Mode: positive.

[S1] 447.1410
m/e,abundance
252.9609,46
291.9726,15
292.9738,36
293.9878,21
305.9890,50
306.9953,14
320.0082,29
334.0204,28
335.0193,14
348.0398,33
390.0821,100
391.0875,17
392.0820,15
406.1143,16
Ranked ion formulas (unconfirmed): C14H28N2O12P+ (score 0.08, explains 48%). RT = 10.1 min

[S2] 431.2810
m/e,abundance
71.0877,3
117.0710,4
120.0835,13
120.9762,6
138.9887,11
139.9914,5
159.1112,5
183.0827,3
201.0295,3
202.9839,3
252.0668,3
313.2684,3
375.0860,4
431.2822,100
By mass alone: 117.0710 C9H9+. RT = 10.1 min

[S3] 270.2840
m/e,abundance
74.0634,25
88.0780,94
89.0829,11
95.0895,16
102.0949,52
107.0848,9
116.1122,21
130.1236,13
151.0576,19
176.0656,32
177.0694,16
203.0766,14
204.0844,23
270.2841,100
No confident match or formula. RT = 9.7 min

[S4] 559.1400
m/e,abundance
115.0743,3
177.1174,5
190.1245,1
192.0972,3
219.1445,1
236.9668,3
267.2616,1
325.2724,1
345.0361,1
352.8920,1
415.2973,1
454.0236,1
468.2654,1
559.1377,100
Best ion formula, uncertain: C32H24NaO8+. A better scan would help confirm this. RT = 10.6 min

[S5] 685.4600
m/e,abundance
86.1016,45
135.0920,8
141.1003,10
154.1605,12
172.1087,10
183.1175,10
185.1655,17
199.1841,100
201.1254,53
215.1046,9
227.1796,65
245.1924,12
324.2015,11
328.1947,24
By mass alone: 172.1087 C7H14N3O2+, 154.1605 C10H20N+, 135.0920 C8H11N2+. RT = 10.4 min

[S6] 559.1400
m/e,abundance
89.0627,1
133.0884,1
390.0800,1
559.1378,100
Best ion formula, uncertain: C32H24NaO8+. A better scan would help confirm this. RT = 10.7 min

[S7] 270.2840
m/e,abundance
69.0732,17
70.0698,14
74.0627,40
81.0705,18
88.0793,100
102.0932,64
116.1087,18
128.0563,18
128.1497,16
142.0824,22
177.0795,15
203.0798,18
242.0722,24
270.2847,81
Unassigned. RT = 9.8 min

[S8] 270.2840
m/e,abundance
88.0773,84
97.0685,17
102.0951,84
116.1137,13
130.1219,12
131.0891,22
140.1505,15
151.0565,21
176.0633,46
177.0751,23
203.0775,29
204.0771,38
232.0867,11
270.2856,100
No annotation. RT = 9.7 min

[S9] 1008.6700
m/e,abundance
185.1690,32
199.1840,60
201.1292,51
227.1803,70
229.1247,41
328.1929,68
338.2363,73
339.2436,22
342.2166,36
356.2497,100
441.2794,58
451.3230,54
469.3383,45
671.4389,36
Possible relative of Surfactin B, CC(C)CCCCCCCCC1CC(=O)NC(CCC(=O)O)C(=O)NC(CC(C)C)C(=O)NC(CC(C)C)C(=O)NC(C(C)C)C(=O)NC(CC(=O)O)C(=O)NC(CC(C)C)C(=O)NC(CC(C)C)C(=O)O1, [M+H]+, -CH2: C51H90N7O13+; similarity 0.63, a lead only. RT = 10.5 min

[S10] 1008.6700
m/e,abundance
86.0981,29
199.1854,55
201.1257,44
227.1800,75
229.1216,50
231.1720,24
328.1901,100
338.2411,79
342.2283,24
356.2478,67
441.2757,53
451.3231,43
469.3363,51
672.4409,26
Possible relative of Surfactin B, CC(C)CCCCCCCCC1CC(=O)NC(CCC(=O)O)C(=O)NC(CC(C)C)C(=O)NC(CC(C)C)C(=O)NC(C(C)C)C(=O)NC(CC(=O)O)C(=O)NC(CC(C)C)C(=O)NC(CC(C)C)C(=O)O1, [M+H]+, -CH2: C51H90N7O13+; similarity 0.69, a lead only. RT = 10.5 min

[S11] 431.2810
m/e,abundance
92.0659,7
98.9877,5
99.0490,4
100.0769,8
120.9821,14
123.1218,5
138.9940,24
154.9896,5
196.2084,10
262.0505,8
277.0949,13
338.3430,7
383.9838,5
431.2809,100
By mass alone: 100.0769 C5H10NO+. RT = 10.1 min

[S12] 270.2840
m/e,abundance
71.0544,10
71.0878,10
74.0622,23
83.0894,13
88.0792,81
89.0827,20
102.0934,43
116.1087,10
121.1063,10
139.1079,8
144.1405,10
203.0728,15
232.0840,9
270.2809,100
Unassigned. RT = 9.8 min

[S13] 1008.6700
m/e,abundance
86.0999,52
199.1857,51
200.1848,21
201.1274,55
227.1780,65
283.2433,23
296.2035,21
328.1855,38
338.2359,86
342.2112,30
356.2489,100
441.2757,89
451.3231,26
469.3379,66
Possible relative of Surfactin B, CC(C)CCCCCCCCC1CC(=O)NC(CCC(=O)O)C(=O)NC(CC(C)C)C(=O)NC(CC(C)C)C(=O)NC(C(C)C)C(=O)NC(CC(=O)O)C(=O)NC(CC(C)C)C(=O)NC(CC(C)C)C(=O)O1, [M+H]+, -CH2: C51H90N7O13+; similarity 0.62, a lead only. RT = 10.5 min

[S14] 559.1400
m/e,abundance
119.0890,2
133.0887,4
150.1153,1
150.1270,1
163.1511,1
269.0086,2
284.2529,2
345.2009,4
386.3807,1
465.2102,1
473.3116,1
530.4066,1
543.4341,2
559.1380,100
Best ion formula, uncertain: C32H24NaO8+. A better scan would help confirm this. RT = 10.7 min

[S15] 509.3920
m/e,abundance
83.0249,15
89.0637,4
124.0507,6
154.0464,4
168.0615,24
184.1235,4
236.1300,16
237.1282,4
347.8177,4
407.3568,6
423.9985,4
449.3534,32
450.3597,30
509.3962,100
By mass alone: 124.0507 C5H6N3O+, 83.0249 C3H3N2O+. RT = 9.8 min

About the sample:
Organism: Bacillus velezensis
Mass spectrometer: Xevo G2 Q-Tof
Preparation in this study: Extracts from agar cultures analysed by LC-MS on a Xevo G2 Q-Tof, centroid data; three injections per sample.
Medium: LB
Treatment: monoculture (no co-culture partner)
Study: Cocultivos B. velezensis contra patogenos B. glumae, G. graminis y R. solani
